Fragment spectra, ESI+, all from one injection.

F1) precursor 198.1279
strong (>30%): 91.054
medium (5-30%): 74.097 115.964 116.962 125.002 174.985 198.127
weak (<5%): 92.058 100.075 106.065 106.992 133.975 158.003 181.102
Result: Composition C14H16N+; not identified further. Class: Benzene and substituted derivatives. A better scan would help confirm this. Retention 2.8 min.

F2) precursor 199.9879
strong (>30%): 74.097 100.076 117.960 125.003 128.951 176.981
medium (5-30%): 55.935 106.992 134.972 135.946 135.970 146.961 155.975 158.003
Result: Reads as inorganic or metal-containing ion. Retention 2.7 min.

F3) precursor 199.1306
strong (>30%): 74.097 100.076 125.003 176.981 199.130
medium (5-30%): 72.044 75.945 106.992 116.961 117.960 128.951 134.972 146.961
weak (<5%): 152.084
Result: No annotation. Retention 2.5 min.

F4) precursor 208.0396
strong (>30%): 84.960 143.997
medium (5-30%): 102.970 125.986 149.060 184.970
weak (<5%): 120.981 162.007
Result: Reads as calcium adduct ion (CaC7H10N3O2+). Retention 2.4 min.

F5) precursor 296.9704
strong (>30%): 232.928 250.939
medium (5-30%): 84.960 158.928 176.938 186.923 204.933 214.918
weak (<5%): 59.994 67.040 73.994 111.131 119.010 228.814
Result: Reads as inorganic or metal-containing ion. Retention 2.7 min.

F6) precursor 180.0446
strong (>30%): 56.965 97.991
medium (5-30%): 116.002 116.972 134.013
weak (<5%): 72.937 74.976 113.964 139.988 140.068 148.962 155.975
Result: Reads as calcium adduct ion (CaC6H10N3O+). Retention 2.7 min.

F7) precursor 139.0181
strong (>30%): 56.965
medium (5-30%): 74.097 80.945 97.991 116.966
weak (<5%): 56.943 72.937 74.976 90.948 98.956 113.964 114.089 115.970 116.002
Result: Reads as inorganic or metal-containing ion. Retention 2.6 min.

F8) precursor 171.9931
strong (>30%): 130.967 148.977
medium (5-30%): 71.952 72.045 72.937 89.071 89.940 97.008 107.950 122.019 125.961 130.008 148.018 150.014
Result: Reads as inorganic or metal-containing ion. Retention 2.8 min.

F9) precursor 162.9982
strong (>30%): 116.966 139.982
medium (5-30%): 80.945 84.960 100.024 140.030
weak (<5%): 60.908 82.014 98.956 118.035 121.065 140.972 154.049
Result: Reads as inorganic or metal-containing ion. Retention 2.6 min.

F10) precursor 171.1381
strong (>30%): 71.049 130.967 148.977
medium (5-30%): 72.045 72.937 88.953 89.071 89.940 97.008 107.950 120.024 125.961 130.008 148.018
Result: Composition C10H19O2+; not identified further. Much of the strong signal is not assigned to this ion. Retention 2.4 min.

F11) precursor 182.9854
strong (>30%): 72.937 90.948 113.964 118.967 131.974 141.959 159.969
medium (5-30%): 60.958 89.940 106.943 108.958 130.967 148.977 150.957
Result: Reads as inorganic or metal-containing ion. Retention 2.7 min.

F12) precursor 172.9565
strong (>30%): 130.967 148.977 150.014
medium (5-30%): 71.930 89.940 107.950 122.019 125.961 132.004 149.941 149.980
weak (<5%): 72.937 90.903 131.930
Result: Reads as inorganic or metal-containing ion. Retention 2.8 min.

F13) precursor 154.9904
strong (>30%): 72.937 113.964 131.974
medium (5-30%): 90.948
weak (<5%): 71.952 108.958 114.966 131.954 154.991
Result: Reads as inorganic or metal-containing ion. Retention 2.4 min.

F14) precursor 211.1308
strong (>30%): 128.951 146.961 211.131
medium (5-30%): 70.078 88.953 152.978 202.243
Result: Reads as inorganic or metal-containing ion. A better scan would help confirm this. Retention 2.7 min.

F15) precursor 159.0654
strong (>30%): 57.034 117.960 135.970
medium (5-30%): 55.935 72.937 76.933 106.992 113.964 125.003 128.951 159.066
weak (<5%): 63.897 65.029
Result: Ion formula probably C7H11O4+. A better scan would help confirm this. Retention 2.6 min.

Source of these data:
Mass spectrometer: Q Exactive
This injection: method: C18 reversed-phase UHPLC, Q Exactive, LC-MS/MS; material: Sigma chemical standard mixture; run type: standard
Project: ONR - Primary - Standards
